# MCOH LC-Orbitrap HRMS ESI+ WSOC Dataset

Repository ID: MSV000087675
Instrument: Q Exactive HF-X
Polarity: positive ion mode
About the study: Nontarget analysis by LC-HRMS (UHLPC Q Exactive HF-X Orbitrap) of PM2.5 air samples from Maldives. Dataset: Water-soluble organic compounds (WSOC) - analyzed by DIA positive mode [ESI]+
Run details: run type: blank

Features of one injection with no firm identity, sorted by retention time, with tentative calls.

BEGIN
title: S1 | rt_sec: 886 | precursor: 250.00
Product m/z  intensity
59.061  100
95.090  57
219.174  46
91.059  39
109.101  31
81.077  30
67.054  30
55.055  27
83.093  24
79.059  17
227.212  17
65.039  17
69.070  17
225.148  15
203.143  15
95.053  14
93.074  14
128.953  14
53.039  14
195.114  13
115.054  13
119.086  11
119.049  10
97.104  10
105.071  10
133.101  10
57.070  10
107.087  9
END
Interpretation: Likely siloxane background ion. A better scan would help confirm this.

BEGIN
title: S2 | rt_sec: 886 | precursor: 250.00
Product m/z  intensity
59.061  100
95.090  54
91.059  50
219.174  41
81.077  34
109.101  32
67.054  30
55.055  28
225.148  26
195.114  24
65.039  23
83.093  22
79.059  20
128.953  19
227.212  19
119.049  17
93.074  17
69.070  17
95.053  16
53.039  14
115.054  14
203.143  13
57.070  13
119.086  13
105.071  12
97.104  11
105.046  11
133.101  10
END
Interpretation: Likely siloxane background ion. A better scan would help confirm this.

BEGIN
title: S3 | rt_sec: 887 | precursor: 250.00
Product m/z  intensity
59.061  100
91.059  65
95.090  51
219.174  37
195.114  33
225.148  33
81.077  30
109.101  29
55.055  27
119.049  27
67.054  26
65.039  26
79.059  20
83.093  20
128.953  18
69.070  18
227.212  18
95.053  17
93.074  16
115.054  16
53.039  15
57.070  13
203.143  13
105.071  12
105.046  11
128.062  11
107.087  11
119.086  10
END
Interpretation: Likely siloxane background ion. A better scan would help confirm this.

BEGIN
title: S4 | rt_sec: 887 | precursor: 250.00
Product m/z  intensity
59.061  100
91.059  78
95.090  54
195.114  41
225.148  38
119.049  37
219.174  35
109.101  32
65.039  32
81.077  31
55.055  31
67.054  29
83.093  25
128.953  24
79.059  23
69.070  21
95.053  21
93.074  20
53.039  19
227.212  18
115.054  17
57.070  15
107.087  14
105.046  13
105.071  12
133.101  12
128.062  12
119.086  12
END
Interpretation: Likely siloxane background ion. A better scan would help confirm this.

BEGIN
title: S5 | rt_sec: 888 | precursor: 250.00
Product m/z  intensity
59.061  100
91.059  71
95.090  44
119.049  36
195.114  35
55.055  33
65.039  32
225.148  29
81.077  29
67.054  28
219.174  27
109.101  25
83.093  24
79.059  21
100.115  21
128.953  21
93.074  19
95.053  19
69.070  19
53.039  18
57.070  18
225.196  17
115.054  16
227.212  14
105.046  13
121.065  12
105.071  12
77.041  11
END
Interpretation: Likely siloxane background ion. A better scan would help confirm this.

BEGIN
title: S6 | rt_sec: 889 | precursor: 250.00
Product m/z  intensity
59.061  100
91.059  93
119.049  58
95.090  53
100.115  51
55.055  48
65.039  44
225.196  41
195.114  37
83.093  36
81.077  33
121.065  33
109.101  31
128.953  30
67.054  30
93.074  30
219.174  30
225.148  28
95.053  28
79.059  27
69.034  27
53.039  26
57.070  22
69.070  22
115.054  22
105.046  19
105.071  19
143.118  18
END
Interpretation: Likely siloxane background ion. A better scan would help confirm this.

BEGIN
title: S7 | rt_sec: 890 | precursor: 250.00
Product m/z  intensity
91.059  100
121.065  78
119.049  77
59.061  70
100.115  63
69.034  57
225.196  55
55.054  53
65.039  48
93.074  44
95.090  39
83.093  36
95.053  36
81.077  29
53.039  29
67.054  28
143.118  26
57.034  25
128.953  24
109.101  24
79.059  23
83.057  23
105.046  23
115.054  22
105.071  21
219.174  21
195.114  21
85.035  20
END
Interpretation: Likely siloxane background ion. A better scan would help confirm this.

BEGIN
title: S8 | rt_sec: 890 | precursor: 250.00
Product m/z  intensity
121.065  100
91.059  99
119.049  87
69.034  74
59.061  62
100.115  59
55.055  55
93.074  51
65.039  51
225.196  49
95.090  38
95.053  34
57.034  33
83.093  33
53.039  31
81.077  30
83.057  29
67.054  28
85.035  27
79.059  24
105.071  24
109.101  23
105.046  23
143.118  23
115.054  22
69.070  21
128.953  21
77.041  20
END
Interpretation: Likely siloxane background ion. A better scan would help confirm this.
